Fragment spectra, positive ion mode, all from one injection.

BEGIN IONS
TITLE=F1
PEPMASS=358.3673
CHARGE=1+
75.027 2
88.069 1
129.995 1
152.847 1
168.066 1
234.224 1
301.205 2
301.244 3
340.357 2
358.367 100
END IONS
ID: Best ion formula, uncertain: C22H48NO2+. RT = 5.1 min CE 25.

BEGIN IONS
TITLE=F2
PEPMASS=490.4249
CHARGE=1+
165.091 100 C10H13O2+
205.122 3
207.101 3
301.220 3
330.361 2
361.191 11
417.256 11
429.370 4
473.316 8
473.388 3
END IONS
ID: Tentatively alpha-TOCHOPHERYL ACETATE, CC(=O)Oc1c(C)c(C)c2c(c1C)CCC(C)(CCCC(C)CCCC(C)CCCC(C)C)O2 or a related isomer (C31H52O3, [M+NH4]+). A better scan would help confirm this. (p = 0.51). RT = 5.2 min CE 25.
Structure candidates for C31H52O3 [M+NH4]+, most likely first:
- alpha-TOCHOPHERYL ACETATE, CC(=O)Oc1c(C)c(C)c2c(c1C)CCC(C)(CCCC(C)CCCC(C)CCCC(C)C)O2, p=51%
- other, p=49%

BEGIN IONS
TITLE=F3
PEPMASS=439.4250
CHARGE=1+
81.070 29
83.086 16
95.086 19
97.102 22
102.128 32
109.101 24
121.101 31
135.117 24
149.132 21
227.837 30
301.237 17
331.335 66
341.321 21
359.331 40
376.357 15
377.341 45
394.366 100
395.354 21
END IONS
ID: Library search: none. No formula scored well. By mass alone: 149.132 C11H17+, 135.117 C10H15+, 121.101 C9H13+, 109.101 C8H13+, 102.128 C6H16N+, 97.102 C7H13+, 95.086 C7H11+, 83.086 C6H11+, 81.070 C6H9+. RT = 5.1 min CE 25.

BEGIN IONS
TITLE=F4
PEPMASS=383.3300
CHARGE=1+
81.070 4 C6H9+
95.086 3 C7H11+
109.102 2 C8H13+
211.776 2
226.931 4
301.220 3
383.330 100 C27H43O+ (precursor)
END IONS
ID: Best ion formula, uncertain: C27H43O+. (p = 0.83). RT = 5.2 min CE 25.
Structure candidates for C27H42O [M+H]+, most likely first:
- 3,5-cholestadien-7-one, CC(C)CCCC(C)C1CCC2C3C(=O)C=C4C=CCCC4(C)C3CCC12C, p=17%
- CC(C)CCCC(C)C1CCC2C3C(C=O)=C4C=CCCC4(C)C3CCC12C, p=11%
- 7-dehydrodesmosterol, CC(C)=CCCC(C)C1CCC2C3=CC=C4CC(O)CCC4(C)C3CCC21C, p=6%
- CC(C)CCCC(C)C1CCC2C3=CC(=O)C45CC4CCC5(C)C3CCC21C, p=5%
- CC(C=CC1CC1C)C1CCC2C3CCC4=CC(O)CCC4(C)C3CCC12C, p=4%
- other, p=57%

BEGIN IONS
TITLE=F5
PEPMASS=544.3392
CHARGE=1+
86.097 5 C5H12N+
104.107 10 C5H14NO+
146.982 3
184.073 100 C5H15NO4P+
227.893 2
485.262 7
526.327 2
544.336 7 C28H51NO7P+ (precursor)
END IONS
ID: Probably LPC 20:4, C28H50NO7P, as [M+H]+. (p = 0.89). RT = 5.2 min CE 25.

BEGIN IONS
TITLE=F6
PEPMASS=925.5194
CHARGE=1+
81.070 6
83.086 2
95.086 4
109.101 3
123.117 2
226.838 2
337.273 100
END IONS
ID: Ion formula C45H83O15P2+; adduct and structure open. RT = 5.2 min CE 25.

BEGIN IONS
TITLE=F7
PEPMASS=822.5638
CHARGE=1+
86.097 5 C5H12N+
184.073 100 C5H15NO4P+
639.485 2
804.543 3
822.557 5 C46H81NO9P+ (precursor)
END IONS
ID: Probably PC 38:6;O, C46H80NO9P, as [M+H]+. (p = 0.89). RT = 5.3 min CE 25.

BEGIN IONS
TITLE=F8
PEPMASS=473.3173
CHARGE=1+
305.130 14 C17H22O3P+ (loss of C12H24)
361.192 100 C21H30O3P+ (loss of C8H16)
417.255 43 C25H38O3P+ (loss of C4H8)
473.317 10 C29H46O3P+ (precursor)
END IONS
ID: Ion C29H46O3P+, likely [M+H]+ of C29H45O3P; structure open. (p = 0.70). RT = 5.2 min CE 25.
Structure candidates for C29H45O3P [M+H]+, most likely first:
- CC(C)(C)c1ccc(OP(C)(=O)Oc2ccc(C(C)(C)C)cc2C(C)(C)C)c(C(C)(C)C)c1, p=30%
- bis(2,4-ditert-butylphenyl) methyl phosphite, COP(Oc1ccc(C(C)(C)C)cc1C(C)(C)C)Oc1ccc(C(C)(C)C)cc1C(C)(C)C, p=11%
- Cc1cc(C(C)(C)C)c(OP(O)Oc2ccc(C(C)(C)C)cc2C(C)(C)C)c(C(C)(C)C)c1, p=4%
- Cc1cc(C(C)(C)C)cc(C(C)(C)C)c1OP(O)Oc1ccc(C(C)(C)C)cc1C(C)(C)C, p=3%
- other, p=52%

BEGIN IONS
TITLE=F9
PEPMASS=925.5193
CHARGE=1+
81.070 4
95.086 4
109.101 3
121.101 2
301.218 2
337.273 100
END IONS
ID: Best ion formula, uncertain: C45H83O15P2+. This ion alone may not settle the call. RT = 5.3 min CE 25.

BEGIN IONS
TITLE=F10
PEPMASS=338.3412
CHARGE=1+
81.070 6 C6H9+
83.086 8 C6H11+
95.086 6 C7H11+
97.102 11 C7H13+
109.101 6 C8H13+
111.118 5 C8H15+
114.092 4 C6H12NO+
121.101 5 C9H13+
128.107 5 C7H14NO+
135.117 5 C10H15+
149.133 5 C11H17+ (loss of C11H27NO)
247.242 5
265.252 5 C18H33O+ (loss of C4H11N)
267.196 5
282.279 21 C18H36NO+ (loss of C4H8)
303.304 11 C22H39+ (loss of H2O + NH3)
321.314 8
338.340 100 C22H44NO+ (precursor)
END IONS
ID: A weak lead: FA 22:1 amide, C22H43NO, [M+H]+. (p = 0.58) The spectrum may be mixed. RT = 5.2 min CE 25.

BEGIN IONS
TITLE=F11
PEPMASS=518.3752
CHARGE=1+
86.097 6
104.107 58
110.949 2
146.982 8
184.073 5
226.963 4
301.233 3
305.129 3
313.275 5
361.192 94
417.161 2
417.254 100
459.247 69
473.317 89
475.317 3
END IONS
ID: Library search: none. No formula scored well. By mass alone: 104.107 C5H14NO+, 86.097 C5H12N+. Commonly read as 104.107 (choline), though other structures fit. RT = 5.2 min CE 25.

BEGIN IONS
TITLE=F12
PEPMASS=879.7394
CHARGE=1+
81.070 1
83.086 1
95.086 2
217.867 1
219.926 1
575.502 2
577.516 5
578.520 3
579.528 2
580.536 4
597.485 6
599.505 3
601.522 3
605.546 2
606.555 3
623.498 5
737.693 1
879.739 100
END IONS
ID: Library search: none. No formula scored well. By mass alone: 95.086 C7H11+, 83.086 C6H11+, 81.070 C6H9+. RT = 5.3 min CE 25.

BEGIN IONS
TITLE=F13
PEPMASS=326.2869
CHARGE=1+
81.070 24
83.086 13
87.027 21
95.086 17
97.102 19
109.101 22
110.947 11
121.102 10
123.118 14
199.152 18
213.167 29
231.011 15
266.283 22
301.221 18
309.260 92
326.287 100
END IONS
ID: Ion formula C20H40NS+; adduct and structure open. Possibly formed in the source. RT = 5.1 min CE 25.

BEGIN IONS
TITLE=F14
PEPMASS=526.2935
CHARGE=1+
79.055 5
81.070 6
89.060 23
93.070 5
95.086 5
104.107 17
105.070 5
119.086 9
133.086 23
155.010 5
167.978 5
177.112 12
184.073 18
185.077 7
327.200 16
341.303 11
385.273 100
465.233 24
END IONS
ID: Best ion formula, uncertain: C27H45NO7P+. RT = 5.2 min CE 25.

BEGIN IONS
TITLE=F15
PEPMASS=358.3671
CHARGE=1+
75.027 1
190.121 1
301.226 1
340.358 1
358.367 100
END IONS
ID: Ion formula C22H48NO2+; adduct and structure open. RT = 5.3 min CE 25.

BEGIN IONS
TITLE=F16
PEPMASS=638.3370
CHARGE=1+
213.163 4
215.143 7 C15H19O+
223.051 16
227.009 3
241.194 3
243.173 3
271.205 17 C19H27O+
279.114 24 C8H25O6P2+
301.216 2
335.176 29 C12H33O6P2+
341.305 3
397.061 3
453.122 27 C21H27O7P2+ (loss of C12H27N)
509.184 100 C25H35O7P2+ (loss of C8H19N)
509.272 3
565.247 51 C29H43O7P2+ (loss of C4H11N)
603.530 4
621.310 91 C33H51O7P2+ (loss of NH3)
END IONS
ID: Best ion formula, uncertain: C33H54NO7P2+. (p = 0.59). RT = 5.1 min CE 25.
Structure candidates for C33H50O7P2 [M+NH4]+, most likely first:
- CC(C)(C)c1ccc(OP2OCC3(CO2)COP(=O)(Oc2ccc(C(C)(C)C)cc2C(C)(C)C)OC3)c(C(C)(C)C)c1, p=39%
- other, p=61%

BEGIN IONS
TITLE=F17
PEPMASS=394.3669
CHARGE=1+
81.070 45 C6H9+
83.086 30 C6H11+
93.070 21 C7H9+
95.086 54 C7H11+
97.101 38 C7H13+
107.086 31 C8H11+
109.101 47 C8H13+
111.117 21 C8H15+
121.101 83 C9H13+
135.117 87 C10H15+
149.133 38 C11H17+
195.123 26
301.227 24
331.334 100
341.321 34 C25H41+ (loss of 2 H2O + NH3)
349.347 29 C24H45O+ (loss of CH3NO)
359.328 47
377.342 31 C25H45O2+ (loss of NH3)
END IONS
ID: Best ion formula, uncertain: C25H48NO2+. (p = 0.54). RT = 5.1 min CE 25.

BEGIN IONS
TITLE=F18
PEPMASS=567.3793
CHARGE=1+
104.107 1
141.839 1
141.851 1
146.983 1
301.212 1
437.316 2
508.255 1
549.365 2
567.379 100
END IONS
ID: Ion formula C29H56N2NaO5S+; adduct and structure open. This ion alone may not settle the call. RT = 5.2 min CE 25.

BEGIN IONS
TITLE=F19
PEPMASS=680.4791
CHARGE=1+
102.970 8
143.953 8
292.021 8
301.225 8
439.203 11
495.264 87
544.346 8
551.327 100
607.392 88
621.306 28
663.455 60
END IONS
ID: Ion formula C42H67NO4P+; adduct and structure open. This ion alone may not settle the call. RT = 5.1 min CE 25.

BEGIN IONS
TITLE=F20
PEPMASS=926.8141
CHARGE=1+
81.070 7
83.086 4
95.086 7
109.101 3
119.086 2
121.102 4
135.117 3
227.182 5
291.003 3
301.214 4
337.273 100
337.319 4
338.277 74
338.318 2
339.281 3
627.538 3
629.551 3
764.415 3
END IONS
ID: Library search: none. No formula scored well. By mass alone: 95.086 C7H11+, 81.070 C6H9+. RT = 5.2 min CE 25.

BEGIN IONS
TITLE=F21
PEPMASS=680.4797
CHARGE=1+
93.967 7
107.968 7
172.970 7
184.072 8
186.082 6
228.115 15
301.218 10
309.728 7
439.203 8 C26H32O4P+
495.266 88 C30H40O4P+ (loss of C12H27N)
551.329 89 C34H48O4P+ (loss of C8H19N)
607.392 100 C38H56O4P+ (loss of C4H11N)
663.454 50 C42H64O4P+ (loss of NH3)
END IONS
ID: Likely Tris(2,4-di-tert-butylphenyl)phosphate, CC(C)(C)c1ccc(OP(=O)(Oc2ccc(C(C)(C)C)cc2C(C)(C)C)Oc2ccc(C(C)(C)C)cc2C(C)(C)C)c(C(C)(C)C)c1 or a close isomer (C42H63O4P, [M+NH4]+). (p = 0.75). RT = 5.2 min CE 25.
Structure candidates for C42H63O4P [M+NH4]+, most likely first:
- Tris(2,4-di-tert-butylphenyl)phosphate, CC(C)(C)c1ccc(OP(=O)(Oc2ccc(C(C)(C)C)cc2C(C)(C)C)Oc2ccc(C(C)(C)C)cc2C(C)(C)C)c(C(C)(C)C)c1, p=35%
- tris(3,5-ditert-butylphenyl) phosphate, CC(C)(C)c1cc(OP(=O)(Oc2cc(C(C)(C)C)cc(C(C)(C)C)c2)Oc2cc(C(C)(C)C)cc(C(C)(C)C)c2)cc(C(C)(C)C)c1, p=4%
- other, p=61%

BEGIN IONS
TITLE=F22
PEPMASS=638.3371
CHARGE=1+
213.164 5 C16H21+
215.145 6
223.052 13 C11H12O3P+
226.836 7
226.861 9
227.887 5
271.205 14 C19H27O+
279.112 19 C8H25O6P2+
301.221 9
335.175 21 C12H33O6P2+
337.273 10 C21H37O3+
341.304 7 C21H41O3+
453.124 25 C21H27O7P2+ (loss of C12H27N)
509.184 100 C25H35O7P2+ (loss of C8H19N)
565.247 35 C29H43O7P2+ (loss of C4H11N)
582.245 9
603.532 14
621.311 66 C33H51O7P2+ (loss of NH3)
END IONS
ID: Best ion formula, uncertain: C33H54NO7P2+. (p = 0.59). RT = 5.2 min CE 25.
Structure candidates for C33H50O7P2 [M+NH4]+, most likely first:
- CC(C)(C)c1ccc(OP2OCC3(CO2)COP(=O)(Oc2ccc(C(C)(C)C)cc2C(C)(C)C)OC3)c(C(C)(C)C)c1, p=39%
- other, p=61%

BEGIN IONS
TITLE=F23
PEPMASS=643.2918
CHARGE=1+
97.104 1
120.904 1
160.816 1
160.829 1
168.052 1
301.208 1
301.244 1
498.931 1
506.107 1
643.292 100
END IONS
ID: Ion formula C33H50NaO7P2+; adduct and structure open. This ion alone may not settle the call. RT = 5.1 min CE 25.

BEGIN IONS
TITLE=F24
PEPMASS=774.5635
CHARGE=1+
86.097 3
184.073 100 C5H15NO4P+
301.213 3
301.249 2
756.544 3
774.562 6 C42H81NO9P+ (precursor)
END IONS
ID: Ion C42H81NO9P+, likely [M+H]+ of C42H80NO9P; structure open. (p = 0.85). RT = 5.3 min CE 25.

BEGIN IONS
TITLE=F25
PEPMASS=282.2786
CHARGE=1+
81.070 6 C6H9+
83.086 10 C6H11+ (loss of C12H25NO)
93.070 4 C7H9+ (loss of C11H27NO)
95.086 13 C7H11+ (loss of C11H25NO)
97.102 16 C7H13+ (loss of C11H23NO)
100.076 5 C5H10NO+ (loss of C13H26)
109.101 7 C8H13+ (loss of C10H23NO)
111.117 9 C8H15+ (loss of C10H21NO)
114.092 7 C6H12NO+ (loss of C12H24)
121.102 8 C9H13+ (loss of C9H23NO)
128.107 6 C7H14NO+ (loss of C11H22)
135.117 9 C10H15+ (loss of C8H21NO)
149.133 9 C11H17+ (loss of C7H19NO)
163.148 5
247.241 19
262.273 5
265.253 19 C18H33O+ (loss of NH3)
282.278 100 C18H36NO+ (precursor)
END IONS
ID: Ion C18H36NO+, likely [M+H]+ of C18H35NO; structure open. (p = 0.75). RT = 5.1 min CE 25.

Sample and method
Species: Mus musculus
Acquired on: Thermo Q Exactive Plus Orbitrap
Study design: Hepatic lipidomics in mice tests how overexpressed LBP (LBP knock-in) changes liver lipid composition on normal or 16-week high-fat diet. A second set compares wild-type mice after 24 h fasting with and without 3 h N-acetylcysteine treatment.
Sample: genotype: wild type; method: positive mode, reversed phase C18; treatment: 24 h fasting, no NAC; material: liver; chromatography: Reversed phase; ACQUITY UPLC CSH C18 (100 x 2.1mm,1.7um)
Title: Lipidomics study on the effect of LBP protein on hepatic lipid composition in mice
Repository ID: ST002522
